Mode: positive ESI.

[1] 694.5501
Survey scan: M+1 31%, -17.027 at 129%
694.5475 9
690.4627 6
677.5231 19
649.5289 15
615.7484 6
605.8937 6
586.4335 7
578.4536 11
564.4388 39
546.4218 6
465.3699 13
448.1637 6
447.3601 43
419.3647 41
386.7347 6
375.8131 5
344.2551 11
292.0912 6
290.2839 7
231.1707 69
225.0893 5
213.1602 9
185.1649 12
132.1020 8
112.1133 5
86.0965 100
Candidate ion formulas, none certain: C41H73N3NaO4+ (85% of fragment height). Mass differences fit NH3 to 677.5231, CH3NO to 649.5289. Small ions: 132.1020 C6H14NO2+, 86.0965 C5H12N+. RT = 3.5 min Energy setting: 35.

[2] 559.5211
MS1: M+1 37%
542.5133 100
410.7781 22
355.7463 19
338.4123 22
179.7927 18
Likely inorganic or metal-containing ion. Estimated probability 0.65. RT = 3.5 min Energy setting: 35.

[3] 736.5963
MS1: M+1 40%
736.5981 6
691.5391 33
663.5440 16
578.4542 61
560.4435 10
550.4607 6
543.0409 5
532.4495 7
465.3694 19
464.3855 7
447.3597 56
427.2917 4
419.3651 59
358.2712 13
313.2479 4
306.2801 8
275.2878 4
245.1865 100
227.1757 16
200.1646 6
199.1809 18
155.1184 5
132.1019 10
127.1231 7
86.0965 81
Mass differences fit C2H7N to 691.5391. Small ions: 155.1184 C8H15N2O+, 132.1019 C6H14NO2+, 127.1231 C7H15N2+, 86.0965 C5H12N+. RT = 3.5 min Energy setting: 35.

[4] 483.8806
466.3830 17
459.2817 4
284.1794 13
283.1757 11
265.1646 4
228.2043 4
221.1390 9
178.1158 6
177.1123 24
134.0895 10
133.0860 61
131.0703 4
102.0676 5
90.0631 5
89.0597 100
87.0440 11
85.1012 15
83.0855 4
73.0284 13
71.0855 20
Small ions: 89.0597 C4H9O2+, 87.0440 C4H7O2+, 85.1012 C6H13+, 73.0284 C3H5O2+, 71.0855 C5H11+. The spectrum may be mixed. RT = 3.5 min Energy setting: 35.

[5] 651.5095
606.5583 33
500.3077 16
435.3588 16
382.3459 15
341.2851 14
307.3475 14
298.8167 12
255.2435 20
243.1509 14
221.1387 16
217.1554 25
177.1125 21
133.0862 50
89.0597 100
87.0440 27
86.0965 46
Small ions: 89.0597 C4H9O2+, 87.0440 C4H7O2+, 86.0965 C5H12N+. RT = 3.5 min Energy setting: 35.

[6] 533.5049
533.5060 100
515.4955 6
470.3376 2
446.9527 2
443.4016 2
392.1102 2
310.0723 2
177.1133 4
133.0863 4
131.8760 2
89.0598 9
Small ions: 89.0598 C4H9O2+. The spectrum may be mixed. RT = 3.5 min Energy setting: 35.

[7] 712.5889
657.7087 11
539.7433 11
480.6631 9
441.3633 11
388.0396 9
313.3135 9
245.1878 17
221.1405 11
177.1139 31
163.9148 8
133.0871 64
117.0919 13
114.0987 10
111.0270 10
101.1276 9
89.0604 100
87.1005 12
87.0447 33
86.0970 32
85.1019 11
Small ions: 87.0447 C4H7O2+, 86.0970 C5H12N+, 85.1019 C6H13+. The spectrum may be mixed. RT = 3.5 min Energy setting: 35.

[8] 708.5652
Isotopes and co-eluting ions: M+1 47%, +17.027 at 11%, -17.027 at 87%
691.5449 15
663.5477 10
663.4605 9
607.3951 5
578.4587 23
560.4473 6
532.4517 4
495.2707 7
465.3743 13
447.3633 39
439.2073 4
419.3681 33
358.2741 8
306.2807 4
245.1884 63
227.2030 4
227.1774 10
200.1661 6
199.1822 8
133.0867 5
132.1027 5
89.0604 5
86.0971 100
Ion formula probably C39H74N5O6+. Another ion of the same compound would help confirm this. Estimated probability 0.75. RT = 3.5 min Energy setting: 35.
Fragment ions: 532.4517 = C37H58NO+; 358.2741 = C23H36NO2+; 245.1884 = C15H23N3+•; 132.1027 = C6H14NO2+; 86.0971 = C5H12N+

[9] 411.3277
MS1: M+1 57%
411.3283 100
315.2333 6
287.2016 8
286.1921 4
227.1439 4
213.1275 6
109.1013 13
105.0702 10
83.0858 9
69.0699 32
Candidate ion formulas, none certain: C28H43O2+ (100% of fragment height). If C28H43O2+: fragments: 315.2333 C21H31O2+, 287.2016 C19H27O2+, 227.1439 C16H19O+, 213.1275 C15H17O+, 109.1013 C8H13+, 105.0702 C8H9+, 83.0858 C6H11+, 69.0699 C5H9+. RT = 3.5 min Energy setting: 35.

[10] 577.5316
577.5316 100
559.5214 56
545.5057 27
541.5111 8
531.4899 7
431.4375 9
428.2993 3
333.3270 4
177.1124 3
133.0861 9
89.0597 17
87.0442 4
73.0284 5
Ion formula probably C36H69N2O3+. Another ion of the same compound would help confirm this. Estimated probability 0.77. The spectrum may be mixed. RT = 3.5 min Energy setting: 35.
Fragment ions: 577.5316 = precursor; 559.5214 = C36H67N2O2+ (loss of H2O); 545.5057 = C35H65N2O2+ (loss of CH4O); 541.5111 = C36H65N2O+ (loss of 2 H2O); 531.4899 = C34H63N2O2+ (loss of C2H6O); 431.4375 = C29H55N2+; 333.3270 = C22H41N2+; 87.0442 = C4H7O2+; 73.0284 = C3H5O2+

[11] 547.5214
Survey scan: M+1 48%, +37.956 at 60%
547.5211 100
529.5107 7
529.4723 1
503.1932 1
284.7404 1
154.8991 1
Ion formula probably C35H67N2O2+. Estimated probability 0.75. RT = 3.5 min Energy setting: 35.
Possible structures for C35H66N2O2 [M+H]+ (probability): 4-[5-(1-hydroxyhexadecyl)-1H-imidazol-2-yl]hexadecanal, CCCCCCCCCCCCCCCC(O)c1cnc(C(CCC=O)CCCCCCCCCCCC)[nH]1 0.12; something else 0.88
Fragment ions: 547.5211 = precursor; 529.5107 = C35H65N2O+ (loss of H2O)

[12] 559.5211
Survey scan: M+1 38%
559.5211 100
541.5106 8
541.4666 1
Ion formula probably C36H67N2O2+. Estimated probability 0.80. RT = 3.5 min Energy setting: 35.
Fragment ions: 559.5211 = precursor; 541.5106 = C36H65N2O+ (loss of H2O)

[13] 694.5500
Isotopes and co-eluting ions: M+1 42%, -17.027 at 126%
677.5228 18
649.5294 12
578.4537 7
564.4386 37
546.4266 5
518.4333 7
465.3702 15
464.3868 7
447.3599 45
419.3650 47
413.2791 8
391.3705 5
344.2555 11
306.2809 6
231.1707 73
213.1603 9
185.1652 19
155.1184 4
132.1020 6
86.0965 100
Candidate ion formulas, none certain: C41H73N3NaO4+ (94% of fragment height). Mass differences fit NH3 to 677.5228, CH3NO to 649.5294. Small ions: 132.1020 C6H14NO2+, 86.0965 C5H12N+. RT = 3.5 min Energy setting: 35.

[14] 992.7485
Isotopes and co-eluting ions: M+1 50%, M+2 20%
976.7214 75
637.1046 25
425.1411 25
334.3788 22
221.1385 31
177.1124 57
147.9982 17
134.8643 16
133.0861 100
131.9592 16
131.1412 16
Ion formula C50H106NO17+; adduct and structure open. This scan alone may not settle the call. RT = 3.4 min Energy setting: 35.

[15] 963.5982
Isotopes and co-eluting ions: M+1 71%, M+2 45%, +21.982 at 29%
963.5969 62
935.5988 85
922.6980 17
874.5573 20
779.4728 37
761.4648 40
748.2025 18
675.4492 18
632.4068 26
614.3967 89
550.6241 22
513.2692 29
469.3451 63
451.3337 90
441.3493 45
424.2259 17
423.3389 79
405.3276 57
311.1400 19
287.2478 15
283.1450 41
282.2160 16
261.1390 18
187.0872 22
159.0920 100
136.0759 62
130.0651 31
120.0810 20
Small ions: 159.0920 C10H11N2+, 136.0759 C8H10NO+, 130.0651 C9H8N+, 120.0810 C8H10N+. RT = 3.4 min Energy setting: 35.

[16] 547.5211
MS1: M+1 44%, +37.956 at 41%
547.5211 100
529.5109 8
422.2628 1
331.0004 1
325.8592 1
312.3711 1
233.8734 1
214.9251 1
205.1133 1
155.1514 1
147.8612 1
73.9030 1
Likely inorganic or metal-containing ion. Estimated probability 0.65. RT = 3.5 min Energy setting: 35.

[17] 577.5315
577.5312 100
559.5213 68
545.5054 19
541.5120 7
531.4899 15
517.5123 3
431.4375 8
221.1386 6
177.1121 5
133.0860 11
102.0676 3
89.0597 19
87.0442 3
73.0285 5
Ion formula probably C36H69N2O3+. Another ion of the same compound would help confirm this. Estimated probability 0.73. The spectrum may be mixed. RT = 3.5 min Energy setting: 35.
Fragment ions: 577.5312 = precursor; 559.5213 = C36H67N2O2+ (loss of H2O); 545.5054 = C35H65N2O2+ (loss of CH4O); 531.4899 = C34H63N2O2+ (loss of C2H6O); 431.4375 = C29H55N2+; 87.0442 = C4H7O2+; 73.0285 = C3H5O2+

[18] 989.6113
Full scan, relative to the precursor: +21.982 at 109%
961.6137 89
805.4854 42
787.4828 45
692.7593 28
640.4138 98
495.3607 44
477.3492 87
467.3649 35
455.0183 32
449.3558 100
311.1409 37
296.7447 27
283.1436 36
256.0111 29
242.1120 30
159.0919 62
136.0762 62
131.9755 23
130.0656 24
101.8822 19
Mass differences fit CO to 961.6137. Small ions: 159.0919 C10H11N2+, 136.0762 C8H10NO+, 130.0656 C9H8N+. RT = 3.5 min Energy setting: 35.

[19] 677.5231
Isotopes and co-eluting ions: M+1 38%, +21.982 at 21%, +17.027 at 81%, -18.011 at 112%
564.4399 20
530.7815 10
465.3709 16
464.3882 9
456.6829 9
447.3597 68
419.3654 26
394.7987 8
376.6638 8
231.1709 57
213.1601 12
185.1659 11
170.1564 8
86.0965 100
Candidate ion formulas, none certain: C36H74N2O7P+ (72% of fragment height). Small ions: 86.0965 C5H12N+. RT = 3.5 min Energy setting: 35.

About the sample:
Source: Homo sapiens
Instrument: Obitrap ID-X Tribrid
Method: reversed-phase C18, positive ESI, lipidomics
Decomposition stage: Skeletonised
Material: tibial bone
Clinical group: deceased body donor
Time: 219 days post-mortem
Project: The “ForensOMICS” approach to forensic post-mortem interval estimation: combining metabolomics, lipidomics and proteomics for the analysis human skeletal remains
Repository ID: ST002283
